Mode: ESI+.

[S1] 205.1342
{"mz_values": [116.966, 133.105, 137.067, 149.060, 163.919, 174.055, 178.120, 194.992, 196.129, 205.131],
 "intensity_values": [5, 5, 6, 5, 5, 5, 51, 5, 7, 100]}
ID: The ion is C12H17N2O+. A better scan would help confirm this. Retention time: 3.7 min.

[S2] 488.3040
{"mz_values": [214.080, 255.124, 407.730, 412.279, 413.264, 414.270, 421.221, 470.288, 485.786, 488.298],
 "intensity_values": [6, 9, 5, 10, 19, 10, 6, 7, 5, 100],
 "assignment": ["", "C13H19O5+", "", "", "C24H38NaO4+ (loss of C2H5NO2)", "", "", "C26H41NNaO5+ (loss of H2O)", "", "C26H43NNaO6+ (precursor)"]}
ID: Ion formula probably C26H43NNaO6+. A better scan would help confirm this. Estimated probability 0.83. Retention time: 3.9 min.

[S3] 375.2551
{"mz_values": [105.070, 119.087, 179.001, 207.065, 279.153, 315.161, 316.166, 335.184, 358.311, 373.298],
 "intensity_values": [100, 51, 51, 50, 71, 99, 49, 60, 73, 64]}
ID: Ion formula probably C23H35O4+. A better scan would help confirm this. Retention time: 8.1 min.

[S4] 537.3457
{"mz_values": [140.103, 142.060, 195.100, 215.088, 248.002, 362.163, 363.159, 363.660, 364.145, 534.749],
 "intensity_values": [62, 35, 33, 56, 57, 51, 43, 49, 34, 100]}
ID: Ion formula probably C28H50NaO8+. A better scan would help confirm this. Retention time: 6.4 min.

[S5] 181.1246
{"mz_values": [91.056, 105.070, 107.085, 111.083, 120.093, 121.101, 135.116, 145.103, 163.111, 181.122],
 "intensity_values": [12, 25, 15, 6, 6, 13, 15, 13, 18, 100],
 "assignment": ["", "C8H9+ (loss of C3H8O2)", "C8H11+ (loss of C3H6O2)", "", "", "C9H13+ (loss of C2H4O2)", "C10H15+ (loss of CH2O2)", "", "C11H15O+ (loss of H2O)", "C11H17O2+ (precursor)"]}
ID: Ion formula probably C11H17O2+. Estimated probability 0.71. Retention time: 4.3 min.
Ranked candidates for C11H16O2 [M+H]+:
Dihydroactinidiolide, CC1(C)CCCC2(C)OC(=O)C=C12 23%
7E,10-undecadien-4-olide, C=CCC=CCCC1CCC(=O)O1 6%
8,8-dimethyl-2-oxobicyclo[3.2.1]octane-3-carbaldehyde, CC1(C)C2CCC1C(=O)C(C=O)C2 4%
not listed 67%

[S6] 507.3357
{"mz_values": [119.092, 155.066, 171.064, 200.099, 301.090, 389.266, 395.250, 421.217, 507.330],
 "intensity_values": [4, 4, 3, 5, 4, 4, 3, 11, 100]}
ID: Ion formula probably C29H47O7+. Retention time: 7.6 min.

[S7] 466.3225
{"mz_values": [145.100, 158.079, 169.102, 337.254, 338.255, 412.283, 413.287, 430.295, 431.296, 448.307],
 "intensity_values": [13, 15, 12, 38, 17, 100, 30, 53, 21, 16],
 "assignment": ["C11H13+", "", "C13H13+", "C24H33O+", "", "C26H38NO3+ (loss of 3 H2O)", "", "C26H40NO4+ (loss of 2 H2O)", "", "C26H42NO5+ (loss of H2O)"]}
ID: [M+H]+ of C26H43NO6, probably glycocholic acid, CC(CCC(=O)NCC(=O)O)C1CCC2C3C(O)CC4CC(O)CCC4(C)C3CC(O)C12C. Estimated probability 0.87. Retention time: 3.7 min.
Ranked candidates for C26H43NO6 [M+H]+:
glycocholic acid, CC(CCC(=O)NCC(=O)O)C1CCC2C3C(O)CC4CC(O)CCC4(C)C3CC(O)C12C 87%
not listed 13%

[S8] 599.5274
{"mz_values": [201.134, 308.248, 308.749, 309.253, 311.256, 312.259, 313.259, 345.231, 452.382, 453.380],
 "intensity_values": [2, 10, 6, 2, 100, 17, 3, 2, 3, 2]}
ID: Ion formula probably C34H72NaO6+. Estimated probability 0.66. Retention time: 8.5 min.

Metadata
Organism: Cyanobacteria
Mass spectrometer: maXis
Preparation in this study: Crude extracts of field-collected cyanobacteria analysed by LC-MS/MS on a Bruker maXis instrument.
Method: maXis LC-MS/MS
Material: field-collected marine cyanobacteria crude extract
Dataset: Marine Cyanobacteria of Panamanian and Red Sea Origin
MassIVE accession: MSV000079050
